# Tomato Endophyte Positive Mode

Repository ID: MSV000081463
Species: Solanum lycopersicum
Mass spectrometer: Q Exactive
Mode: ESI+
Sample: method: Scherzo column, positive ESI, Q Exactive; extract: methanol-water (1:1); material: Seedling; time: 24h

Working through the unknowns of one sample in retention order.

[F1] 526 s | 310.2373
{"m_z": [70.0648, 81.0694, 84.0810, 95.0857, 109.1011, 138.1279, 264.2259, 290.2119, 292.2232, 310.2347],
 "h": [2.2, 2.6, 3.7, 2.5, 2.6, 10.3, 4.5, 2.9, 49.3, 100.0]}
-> Small ions: 138.1279 C9H16N+, 109.1011 C8H13+, 95.0857 C7H11+, 84.0810 C5H10N+, 81.0694 C6H9+.

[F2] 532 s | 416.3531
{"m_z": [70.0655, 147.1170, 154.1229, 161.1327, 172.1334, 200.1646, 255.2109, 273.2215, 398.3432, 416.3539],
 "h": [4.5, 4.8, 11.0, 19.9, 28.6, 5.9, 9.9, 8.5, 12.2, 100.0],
 "annotation": ["C4H8N+", "C11H15+", "C9H16NO+", "C12H17+", "C9H18NO2+", "C11H22NO2+", "C19H27+ loss of C8H19NO2", "C19H29O+ loss of C8H17NO", "C27H44NO+ loss of H2O", "precursor"]}
-> [M+H]+ of C27H45NO2, probably Tomatidine, CC1CCC2(NC1)OC1CC3C4CCC5CC(O)CCC5(C)C4CCC3(C)C1C2C. Estimated probability 0.85.
Chance of each structure for C27H45NO2 [M+H]+: 85% Tomatidine, CC1CCC2(NC1)OC1CC3C4CCC5CC(O)CCC5(C)C4CCC3(C)C1C2C; 15% something else

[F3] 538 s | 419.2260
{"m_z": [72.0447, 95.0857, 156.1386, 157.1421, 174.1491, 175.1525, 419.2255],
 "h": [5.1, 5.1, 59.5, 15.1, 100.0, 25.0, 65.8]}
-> Small ions: 174.1491 C9H20NO2+, 156.1386 C9H18NO+, 95.0857 C7H11+, 72.0447 C3H6NO+.

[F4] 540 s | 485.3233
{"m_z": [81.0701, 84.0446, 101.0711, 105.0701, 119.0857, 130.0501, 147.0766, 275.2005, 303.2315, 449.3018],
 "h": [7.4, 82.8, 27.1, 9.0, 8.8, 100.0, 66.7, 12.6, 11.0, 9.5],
 "annotation": ["C6H9+", "C4H6NO+", "C4H9N2O+", "C8H9+", "C9H11+", "C5H8NO3+", "C5H11N2O3+", "C18H27O2+", "C20H31O2+ loss of C5H14N2O5", "C25H41N2O5+ loss of 2 H2O"]}
-> Ion C25H45N2O7+, likely [M+H]+ of C25H44N2O7; structure open. Estimated probability 0.78.

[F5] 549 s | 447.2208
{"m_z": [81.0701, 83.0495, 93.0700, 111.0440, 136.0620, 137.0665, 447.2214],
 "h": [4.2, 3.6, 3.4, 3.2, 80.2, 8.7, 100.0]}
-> The ion is C19H36NaO10+. Another ion of the same compound would help confirm this.

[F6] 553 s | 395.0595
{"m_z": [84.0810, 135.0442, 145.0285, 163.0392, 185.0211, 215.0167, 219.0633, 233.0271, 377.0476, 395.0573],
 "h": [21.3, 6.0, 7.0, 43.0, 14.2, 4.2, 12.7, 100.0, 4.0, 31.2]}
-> Ranked ion formulas (unconfirmed): C11H16N4O10P+ (score 0.51, explains 88%). If right, neutral C11H15N4O10P, [M+H]+. Assuming C11H16N4O10P+: fragment formulas: 185.0211 C4H10O6P+, 163.0392 C9H7O3+, 135.0442 C8H7O2+, 84.0810 C5H10N+.

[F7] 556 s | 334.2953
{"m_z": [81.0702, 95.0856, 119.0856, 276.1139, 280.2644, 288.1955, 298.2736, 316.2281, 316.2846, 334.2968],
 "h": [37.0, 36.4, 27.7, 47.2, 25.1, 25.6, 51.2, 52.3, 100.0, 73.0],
 "annotation": ["C6H9+", "C7H11+", "C9H11+", "", "C18H34NO+ loss of 3 H2O", "", "C18H36NO2+ loss of 2 H2O", "", "C18H38NO3+ loss of H2O", "precursor"]}
-> Ion C18H40NO4+, likely [M+H]+ of C18H39NO4; structure open. Estimated probability 0.74.

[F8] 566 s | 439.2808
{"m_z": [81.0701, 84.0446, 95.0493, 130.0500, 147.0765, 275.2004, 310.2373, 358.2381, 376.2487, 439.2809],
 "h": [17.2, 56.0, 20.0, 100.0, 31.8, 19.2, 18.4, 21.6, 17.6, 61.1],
 "annotation": ["C6H9+", "C4H6NO+", "C6H7O+", "C5H8NO3+", "C5H11N2O3+", "C18H27O2+ loss of C5H12N2O4", "C18H32NO3+ loss of C5H7NO3", "C22H32NO3+ loss of CH7NO3", "C22H34NO4+ loss of CH5NO2", "precursor"]}
-> Ion C23H39N2O6+, likely [M+H]+ of C23H38N2O6; structure open. Likely class: Carboxylic acids and derivatives. Estimated probability 0.79.
